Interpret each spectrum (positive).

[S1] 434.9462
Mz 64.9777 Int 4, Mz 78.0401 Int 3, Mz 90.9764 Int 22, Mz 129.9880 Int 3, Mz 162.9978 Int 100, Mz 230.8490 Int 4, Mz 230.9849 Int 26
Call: Likely inorganic or metal-containing ion. Confidence 0.80. tR 629 s.

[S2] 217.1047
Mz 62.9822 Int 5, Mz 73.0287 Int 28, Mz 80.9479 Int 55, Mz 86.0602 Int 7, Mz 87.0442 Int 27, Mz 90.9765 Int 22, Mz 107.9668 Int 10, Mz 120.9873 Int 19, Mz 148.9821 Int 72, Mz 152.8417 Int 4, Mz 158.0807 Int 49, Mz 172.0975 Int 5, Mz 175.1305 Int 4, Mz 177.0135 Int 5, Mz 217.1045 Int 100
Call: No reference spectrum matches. No confident formula. tR 636 s.

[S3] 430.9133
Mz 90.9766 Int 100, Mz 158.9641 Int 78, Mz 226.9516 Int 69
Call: Likely inorganic or metal-containing ion. Confidence 0.80. tR 630 s.

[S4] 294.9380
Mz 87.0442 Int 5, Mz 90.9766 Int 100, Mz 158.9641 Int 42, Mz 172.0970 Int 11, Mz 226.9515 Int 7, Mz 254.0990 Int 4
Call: Likely inorganic or metal-containing ion. Confidence 0.80. tR 637 s.

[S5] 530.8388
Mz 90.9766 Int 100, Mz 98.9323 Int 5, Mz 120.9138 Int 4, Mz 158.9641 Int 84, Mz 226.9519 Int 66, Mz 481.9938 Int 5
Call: Probably not a sample metabolite as such: salt cluster ion, C5H9O12Cl2Na7K+. Confidence 0.85. tR 639 s.

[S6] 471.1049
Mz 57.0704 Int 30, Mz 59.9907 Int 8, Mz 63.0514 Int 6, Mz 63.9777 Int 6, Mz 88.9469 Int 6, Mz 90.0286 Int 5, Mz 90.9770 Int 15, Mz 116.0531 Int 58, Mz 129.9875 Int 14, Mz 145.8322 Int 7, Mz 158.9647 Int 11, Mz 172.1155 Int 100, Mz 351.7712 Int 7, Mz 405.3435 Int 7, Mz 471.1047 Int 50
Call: Probably not a sample metabolite as such: aluminium adduct ion, AlC17H25O12Na+. Confidence 0.61. tR 644 s.

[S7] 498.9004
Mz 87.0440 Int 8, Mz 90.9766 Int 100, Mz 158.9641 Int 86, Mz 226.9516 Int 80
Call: Probably not a sample metabolite as such: salt cluster ion, C7H3O10F6Na6+. Confidence 0.96. tR 639 s.

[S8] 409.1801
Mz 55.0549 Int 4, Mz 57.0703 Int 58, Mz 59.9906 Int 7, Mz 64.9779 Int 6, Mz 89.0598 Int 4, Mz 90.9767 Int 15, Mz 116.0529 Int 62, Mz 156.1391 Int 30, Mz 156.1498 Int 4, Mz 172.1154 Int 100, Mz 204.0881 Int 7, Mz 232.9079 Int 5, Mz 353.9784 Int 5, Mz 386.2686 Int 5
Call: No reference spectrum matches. Formula candidates: C20H29N2O5S+ (77% of fragment height). tR 641 s.

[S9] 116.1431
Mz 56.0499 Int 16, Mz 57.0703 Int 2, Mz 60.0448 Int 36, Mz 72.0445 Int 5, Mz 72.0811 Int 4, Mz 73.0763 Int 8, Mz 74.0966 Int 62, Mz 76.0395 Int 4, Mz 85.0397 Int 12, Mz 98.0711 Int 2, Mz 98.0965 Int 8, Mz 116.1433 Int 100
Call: Ion C7H18N+, likely [M+H]+ of C7H17N; structure open. tR 627 s.

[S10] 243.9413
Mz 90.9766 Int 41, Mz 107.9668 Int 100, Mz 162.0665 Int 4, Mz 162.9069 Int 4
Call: Probably not a sample metabolite as such: salt cluster ion, C2NO5F3Na3+. Confidence 0.97. tR 642 s.

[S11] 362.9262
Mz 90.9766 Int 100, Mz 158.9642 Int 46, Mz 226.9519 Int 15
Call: Probably not a sample metabolite as such: salt cluster ion, C5H5O10Na6+. Confidence 0.94. tR 631 s.

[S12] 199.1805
Mz 74.0967 Int 19 <C4H12N+ (C7H11NO lost)>, Mz 90.9766 Int 100, Mz 100.0756 Int 5 <C5H10NO+ (C6H13N lost)>, Mz 102.0915 Int 9 <C5H12NO+ (C6H11N lost)>, Mz 158.1540 Int 88 <C9H20NO+ (C2H3N lost)>, Mz 159.1577 Int 4, Mz 199.1796 Int 7 <precursor>
Call: Tentative composition C11H23N2O+. Confidence 0.89. tR 632 s.

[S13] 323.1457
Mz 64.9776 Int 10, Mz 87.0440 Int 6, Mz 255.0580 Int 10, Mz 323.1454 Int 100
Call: Composition C15H24NaO6+; not identified further. This ion alone may not settle the call. tR 625 s.

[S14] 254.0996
Mz 87.0441 Int 48 <C4H7O2+ (C6H10NNaO3 lost)>, Mz 172.0968 Int 100 <C8H14NO3+ (C2H3NaO2 lost)>, Mz 194.0789 Int 7 <C8H13NNaO3+ (C2H4O2 lost)>, Mz 254.0997 Int 12 <precursor>
Call: [M+Na]+ of C10H17NO5; best candidate, uncertain: 2-[acetyl(2-acetyloxyethyl)amino]ethyl acetate, CC(=O)OCCN(CCOC(C)=O)C(C)=O. Class: Carboxylic acids and derivatives. Confidence 0.65. tR 634 s.
Candidates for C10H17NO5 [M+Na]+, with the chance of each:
- 2-[acetyl(2-acetyloxyethyl)amino]ethyl acetate, CC(=O)OCCN(CCOC(C)=O)C(C)=O: 65%
- none of these: 35%

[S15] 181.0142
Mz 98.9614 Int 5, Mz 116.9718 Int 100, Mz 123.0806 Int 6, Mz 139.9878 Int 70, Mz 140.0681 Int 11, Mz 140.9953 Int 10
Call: Likely inorganic or metal-containing ion. Confidence 0.80. tR 627 s.

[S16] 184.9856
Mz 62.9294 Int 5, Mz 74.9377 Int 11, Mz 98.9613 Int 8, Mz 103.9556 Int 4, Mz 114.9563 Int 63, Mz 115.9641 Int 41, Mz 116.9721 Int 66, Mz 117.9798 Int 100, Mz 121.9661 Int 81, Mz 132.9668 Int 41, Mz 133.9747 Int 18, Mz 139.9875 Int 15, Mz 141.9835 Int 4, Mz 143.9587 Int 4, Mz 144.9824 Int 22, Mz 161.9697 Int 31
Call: Likely inorganic or metal-containing ion. Confidence 0.80. tR 632 s.

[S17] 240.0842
Mz 64.9777 Int 7, Mz 73.0287 Int 9 <C3H5O2+ (C6H10NNaO3 lost)>, Mz 87.0440 Int 68 <C4H7O2+ (C5H8NNaO3 lost)>, Mz 89.0595 Int 10 <C4H9O2+ (C5H6NNaO3 lost)>, Mz 90.9764 Int 38, Mz 158.0815 Int 13 <C7H12NO3+ (C2H3NaO2 lost)>, Mz 158.9639 Int 15, Mz 172.0968 Int 100 <C8H14NO3+ (CHNaO2 lost)>, Mz 238.0138 Int 7, Mz 240.0840 Int 9 <precursor>
Call: Tentative composition C9H15NNaO5+. This ion alone may not settle the call. Confidence 0.80. tR 642 s.

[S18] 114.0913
Mz 55.0438 Int 1, Mz 55.0547 Int 3 <C4H7+ (C2H5NO lost)>, Mz 56.0501 Int 3 <C3H6N+ (C3H6O lost)>, Mz 58.0654 Int 1 <C3H8N+ (C3H4O lost)>, Mz 59.0607 Int 2, Mz 60.0451 Int 1 <C2H6NO+ (C4H6 lost)>, Mz 67.9050 Int 1, Mz 69.0449 Int 2, Mz 69.0700 Int 2 <C5H9+ (CH3NO lost)>, Mz 70.0655 Int 9 <C4H8N+ (C2H4O lost)>, Mz 72.0810 Int 12 <C4H10N+ (C2H2O lost)>, Mz 73.0763 Int 11, Mz 74.0967 Int 15, Mz 79.0541 Int 2 <C6H7+ (H2O + NH3 lost)>, Mz 83.0854 Int 2, Mz 86.0602 Int 2 <C4H8NO+ (C2H4 lost)>, Mz 96.0806 Int 6 <C6H10N+ (H2O lost)>, Mz 97.0646 Int 2 <C6H9O+ (NH3 lost)>, Mz 114.0914 Int 100 <precursor>
Call: Ion C6H12NO+, likely [M+H]+ of C6H11NO; structure open. Confidence 0.85. tR 631 s.

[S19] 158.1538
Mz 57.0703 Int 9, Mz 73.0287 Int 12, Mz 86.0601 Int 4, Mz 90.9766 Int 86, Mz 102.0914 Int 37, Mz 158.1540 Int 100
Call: Tentative composition C9H20NO+. tR 630 s.

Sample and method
Mass spectrometer: Q Exactive
Run type: blank
Method: C18 RP-UHPLC, positive mode, Q Exactive
Data set: FOOD Project - Baby Formula
Tags: metabolomics, gnps, food, baby formula
